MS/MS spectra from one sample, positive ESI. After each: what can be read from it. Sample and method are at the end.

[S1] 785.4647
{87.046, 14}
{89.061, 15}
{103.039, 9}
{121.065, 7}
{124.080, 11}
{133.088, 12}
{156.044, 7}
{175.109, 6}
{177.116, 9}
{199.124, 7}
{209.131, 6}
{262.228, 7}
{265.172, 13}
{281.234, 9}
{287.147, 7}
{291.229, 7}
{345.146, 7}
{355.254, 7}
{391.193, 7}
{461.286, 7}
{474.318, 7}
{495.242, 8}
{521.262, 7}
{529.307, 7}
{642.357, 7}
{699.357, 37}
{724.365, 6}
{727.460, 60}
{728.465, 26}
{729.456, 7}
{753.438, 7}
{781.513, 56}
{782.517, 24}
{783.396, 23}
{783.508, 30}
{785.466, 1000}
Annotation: Small ions: 103.039 C4H7O3+, 89.061 C4H9O2+. No formula scored well. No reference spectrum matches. Elutes at 380 s.

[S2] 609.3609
{87.046, 16}
{89.060, 35} C4H9O2+
{102.067, 12}
{103.040, 6} C4H7O3+
{109.101, 9}
{118.079, 7}
{121.064, 10} C8H9O+
{124.083, 8}
{133.086, 32}
{144.077, 8}
{155.098, 6}
{169.050, 8} C8H9O4+
{177.114, 24}
{190.123, 10}
{210.118, 13}
{215.176, 9}
{221.142, 14}
{254.150, 9}
{257.100, 11} C10H18NaO6+
{279.234, 17} C18H31O2+
{297.240, 10} C16H34NaO3+
{298.244, 7}
{357.279, 7}
{425.207, 9}
{463.263, 6}
{495.263, 7}
{508.344, 6}
{523.251, 30} C25H40NaO10+
{551.355, 90} C29H52NaO8+
{552.363, 21}
{553.376, 8}
{589.385, 8}
{606.417, 20}
{607.388, 14}
{607.463, 8}
{609.361, 1000} C31H54NaO10+ (precursor)
Annotation: Tentative composition C31H54NaO10+. This ion alone may not settle the call. Elutes at 383 s.

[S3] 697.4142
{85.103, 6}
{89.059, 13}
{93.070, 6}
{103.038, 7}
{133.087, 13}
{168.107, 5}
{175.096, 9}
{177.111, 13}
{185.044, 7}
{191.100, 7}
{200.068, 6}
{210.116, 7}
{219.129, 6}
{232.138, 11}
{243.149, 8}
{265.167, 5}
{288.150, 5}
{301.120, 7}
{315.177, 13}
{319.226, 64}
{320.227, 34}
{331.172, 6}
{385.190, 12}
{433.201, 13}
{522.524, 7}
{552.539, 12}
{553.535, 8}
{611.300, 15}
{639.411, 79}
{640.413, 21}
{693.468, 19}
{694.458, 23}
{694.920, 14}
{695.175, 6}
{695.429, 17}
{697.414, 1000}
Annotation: Tentative composition C35H62NaO12+. This ion alone may not settle the call. Elutes at 382 s.

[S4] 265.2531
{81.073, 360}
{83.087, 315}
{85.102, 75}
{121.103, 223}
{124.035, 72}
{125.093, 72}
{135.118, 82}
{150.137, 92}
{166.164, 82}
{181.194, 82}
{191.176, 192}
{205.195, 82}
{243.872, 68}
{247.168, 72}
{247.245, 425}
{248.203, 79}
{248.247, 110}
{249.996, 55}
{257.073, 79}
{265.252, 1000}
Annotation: Small ions: 135.118 C10H15+, 85.102 C6H13+, 83.087 C6H11+. No formula scored well. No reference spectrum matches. Elutes at 387 s.

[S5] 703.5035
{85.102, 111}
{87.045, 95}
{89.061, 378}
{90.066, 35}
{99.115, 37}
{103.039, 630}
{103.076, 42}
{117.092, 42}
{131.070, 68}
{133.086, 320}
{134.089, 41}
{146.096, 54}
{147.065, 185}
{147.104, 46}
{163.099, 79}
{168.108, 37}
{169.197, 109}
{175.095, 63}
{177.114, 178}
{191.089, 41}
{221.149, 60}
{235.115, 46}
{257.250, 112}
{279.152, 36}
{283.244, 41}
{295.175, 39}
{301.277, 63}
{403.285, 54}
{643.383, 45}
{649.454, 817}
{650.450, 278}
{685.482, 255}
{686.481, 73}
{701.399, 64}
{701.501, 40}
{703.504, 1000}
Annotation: Small ions: 117.092 C6H13O2+, 103.039 C4H7O3+, 89.061 C4H9O2+, 87.045 C4H7O2+, 85.102 C6H13+. No formula scored well. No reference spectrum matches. Elutes at 392 s.

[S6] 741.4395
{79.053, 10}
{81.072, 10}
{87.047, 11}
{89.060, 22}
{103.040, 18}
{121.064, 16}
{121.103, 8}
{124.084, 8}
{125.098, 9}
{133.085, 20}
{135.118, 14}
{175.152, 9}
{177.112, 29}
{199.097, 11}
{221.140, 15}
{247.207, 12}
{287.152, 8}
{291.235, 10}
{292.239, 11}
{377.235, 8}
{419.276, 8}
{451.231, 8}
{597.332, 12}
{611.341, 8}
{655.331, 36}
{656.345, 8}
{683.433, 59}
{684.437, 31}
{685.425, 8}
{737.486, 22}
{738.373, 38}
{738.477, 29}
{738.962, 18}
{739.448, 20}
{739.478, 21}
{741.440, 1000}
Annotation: Small ions: 135.118 C10H15+, 103.040 C4H7O3+, 89.060 C4H9O2+. No formula scored well. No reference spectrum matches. Elutes at 380 s.

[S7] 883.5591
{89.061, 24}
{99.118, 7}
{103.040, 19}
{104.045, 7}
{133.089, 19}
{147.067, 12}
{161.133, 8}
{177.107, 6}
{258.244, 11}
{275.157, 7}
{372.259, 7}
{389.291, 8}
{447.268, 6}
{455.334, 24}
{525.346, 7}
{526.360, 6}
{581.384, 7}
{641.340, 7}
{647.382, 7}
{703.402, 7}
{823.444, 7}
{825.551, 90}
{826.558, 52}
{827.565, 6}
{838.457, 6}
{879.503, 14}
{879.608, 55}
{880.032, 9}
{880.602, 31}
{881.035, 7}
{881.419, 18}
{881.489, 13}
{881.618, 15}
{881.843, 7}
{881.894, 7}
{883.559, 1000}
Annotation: Small ions: 161.133 C12H17+, 103.040 C4H7O3+, 99.118 C7H15+, 89.061 C4H9O2+. No formula scored well. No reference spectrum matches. Elutes at 390 s.

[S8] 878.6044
{85.101, 34} C6H13+
{87.046, 79}
{89.061, 66} C4H9O2+
{103.040, 149} C4H7O3+
{104.043, 33}
{111.120, 19}
{117.092, 30} C6H13O2+
{127.150, 21} C9H19+
{131.074, 29}
{133.086, 143}
{142.031, 24}
{147.068, 64}
{169.197, 73}
{175.097, 32} C8H15O4+
{177.114, 58}
{185.135, 20}
{191.093, 22} C8H15O5+
{207.126, 19}
{213.220, 29}
{235.116, 32}
{257.253, 53}
{258.250, 22}
{399.250, 18}
{447.258, 20}
{454.296, 35} C28H40NO4+
{477.286, 23} C27H41O7+
{565.300, 16}
{722.617, 20} C40H84NO9+
{815.439, 16}
{825.552, 210}
{826.560, 61} C41H80NO15+
{855.151, 16}
{861.582, 20} C42H85O17+
{874.561, 30}
{874.979, 17}
{878.604, 1000} C42H88NO17+ (precursor)
Annotation: Tentative composition C42H88NO17+. Likely class: Fatty Acyls. A better scan would help confirm this. Elutes at 389 s.

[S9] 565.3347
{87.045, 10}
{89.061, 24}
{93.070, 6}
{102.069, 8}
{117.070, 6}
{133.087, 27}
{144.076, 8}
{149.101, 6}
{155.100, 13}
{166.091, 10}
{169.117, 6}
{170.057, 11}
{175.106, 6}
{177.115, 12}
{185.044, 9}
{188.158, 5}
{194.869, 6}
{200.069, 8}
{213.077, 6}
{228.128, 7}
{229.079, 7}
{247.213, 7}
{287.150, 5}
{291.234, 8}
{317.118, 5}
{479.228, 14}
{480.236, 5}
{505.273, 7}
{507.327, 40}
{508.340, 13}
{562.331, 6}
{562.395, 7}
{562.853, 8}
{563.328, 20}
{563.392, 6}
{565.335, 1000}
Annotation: Ion formula C29H50NaO9+; adduct and structure open. This ion alone may not settle the call. Elutes at 383 s.

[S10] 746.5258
{83.085, 13}
{85.101, 26} C6H13+
{87.045, 28} C4H7O2+
{89.060, 174} C4H9O2+
{99.118, 25} C7H15+
{103.040, 265} C4H7O3+
{103.074, 29}
{113.063, 12}
{117.092, 55} C6H13O2+
{131.069, 31}
{133.086, 96}
{147.065, 59}
{154.159, 14} C10H20N+
{163.096, 13}
{169.194, 42}
{175.095, 15}
{177.112, 73}
{178.117, 12}
{191.095, 20}
{207.123, 26} C9H19O5+
{213.225, 52}
{235.125, 14}
{257.243, 22}
{295.176, 16} C13H27O7+
{301.274, 30} C18H37O3+
{320.231, 12}
{341.205, 14}
{357.283, 19} C24H37O2+
{389.271, 15} C24H37O4+
{463.266, 13}
{693.476, 321}
{694.483, 33}
{729.499, 54} C36H73O14+
{730.508, 27}
{743.261, 19}
{746.525, 1000} C36H76NO14+ (precursor)
Annotation: Ion formula C36H76NO14+; adduct and structure open. Likely class: Carboxylic acids and derivatives. Elutes at 390 s.

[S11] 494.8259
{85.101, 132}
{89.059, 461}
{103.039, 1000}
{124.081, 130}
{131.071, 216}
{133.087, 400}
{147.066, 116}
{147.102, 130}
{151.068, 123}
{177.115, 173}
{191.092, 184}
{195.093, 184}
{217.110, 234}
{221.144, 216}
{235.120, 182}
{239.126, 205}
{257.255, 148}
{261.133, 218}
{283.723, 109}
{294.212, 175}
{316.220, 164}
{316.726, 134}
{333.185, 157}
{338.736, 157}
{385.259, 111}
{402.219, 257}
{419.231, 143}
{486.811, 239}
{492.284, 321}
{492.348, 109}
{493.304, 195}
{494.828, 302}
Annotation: Small ions: 103.039 C4H7O3+, 89.059 C4H9O2+, 85.101 C6H13+. No formula scored well. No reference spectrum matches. Elutes at 388 s.

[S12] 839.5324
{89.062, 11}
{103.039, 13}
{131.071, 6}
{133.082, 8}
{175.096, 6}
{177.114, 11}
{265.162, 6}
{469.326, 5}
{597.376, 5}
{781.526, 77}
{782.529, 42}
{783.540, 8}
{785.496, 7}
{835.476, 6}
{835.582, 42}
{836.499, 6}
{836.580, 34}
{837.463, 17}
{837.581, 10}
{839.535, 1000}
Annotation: Tentative composition C40H80NaO16+. This ion alone may not settle the call. Elutes at 389 s.

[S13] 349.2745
{123.082, 84}
{179.144, 760} C12H19O+
{180.146, 108}
{193.160, 29}
{248.201, 163}
{329.249, 29}
{331.265, 31} C22H35O2+
{332.256, 24}
{347.221, 23}
{349.274, 1000} C22H37O3+ (precursor)
Annotation: Likely formula C22H36O3 ([M+H]+, ion C22H37O3+). A better scan would help confirm this. Elutes at 387 s.
Possible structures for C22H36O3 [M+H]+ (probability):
  CCCC=Cc1oc(CCCCCCCCCCC(=O)O)c(C)c1C, p=12%
  12,15-Epoxy-13,14-dimethyleicosa-10,12,14-trienoic acid, CCCCCc1oc(C=CCCCCCCCCC(=O)O)c(C)c1C, p=7%
  not listed, p=81%

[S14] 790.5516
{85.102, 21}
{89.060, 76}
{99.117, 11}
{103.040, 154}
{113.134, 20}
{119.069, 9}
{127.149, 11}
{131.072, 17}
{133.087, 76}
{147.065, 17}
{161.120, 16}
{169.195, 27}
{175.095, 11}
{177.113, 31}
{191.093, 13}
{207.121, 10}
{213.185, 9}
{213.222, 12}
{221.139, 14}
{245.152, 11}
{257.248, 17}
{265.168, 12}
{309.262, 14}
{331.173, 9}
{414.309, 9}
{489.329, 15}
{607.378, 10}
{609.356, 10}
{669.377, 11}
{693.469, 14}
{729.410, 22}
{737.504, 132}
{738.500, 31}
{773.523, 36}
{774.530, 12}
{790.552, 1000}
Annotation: Small ions: 169.195 C12H25+, 127.149 C9H19+, 113.134 C8H17+, 103.040 C4H7O3+, 99.117 C7H15+, 89.060 C4H9O2+, 85.102 C6H13+. No formula scored well. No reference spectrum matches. Elutes at 390 s.

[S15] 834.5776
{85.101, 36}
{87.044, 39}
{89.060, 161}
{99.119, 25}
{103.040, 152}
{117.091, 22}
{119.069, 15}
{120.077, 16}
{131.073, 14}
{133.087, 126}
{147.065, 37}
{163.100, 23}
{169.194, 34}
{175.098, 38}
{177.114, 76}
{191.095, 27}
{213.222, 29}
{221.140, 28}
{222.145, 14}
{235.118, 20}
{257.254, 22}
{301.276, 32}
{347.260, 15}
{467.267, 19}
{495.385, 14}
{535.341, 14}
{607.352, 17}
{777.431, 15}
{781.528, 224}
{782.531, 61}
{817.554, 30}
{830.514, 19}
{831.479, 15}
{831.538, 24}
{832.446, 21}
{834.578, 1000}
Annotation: Losses from the precursor: NH3 to 817.554. Small ions: 103.040 C4H7O3+, 89.060 C4H9O2+, 87.044 C4H7O2+, 85.101 C6H13+. No formula scored well. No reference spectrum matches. Elutes at 389 s.

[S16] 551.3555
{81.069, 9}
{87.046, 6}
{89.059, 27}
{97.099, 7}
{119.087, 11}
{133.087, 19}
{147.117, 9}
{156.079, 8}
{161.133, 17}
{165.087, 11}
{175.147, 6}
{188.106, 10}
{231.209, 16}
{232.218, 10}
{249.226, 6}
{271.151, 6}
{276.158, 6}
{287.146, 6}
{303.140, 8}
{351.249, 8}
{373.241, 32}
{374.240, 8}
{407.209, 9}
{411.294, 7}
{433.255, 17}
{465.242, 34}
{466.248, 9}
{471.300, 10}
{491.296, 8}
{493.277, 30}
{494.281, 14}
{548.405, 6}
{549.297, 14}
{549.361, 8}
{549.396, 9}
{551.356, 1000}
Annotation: Tentative composition C29H52NaO8+. This ion alone may not settle the call. Elutes at 384 s.

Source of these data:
Species: Homo sapiens
Instrument: maXis
Study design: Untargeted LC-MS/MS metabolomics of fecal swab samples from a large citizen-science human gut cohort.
Material: feces
Clinical group: unhealthy (not otherwise specified)
Extract: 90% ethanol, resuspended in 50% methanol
Title: AmericanGut3K dataset
Keywords: Fecal
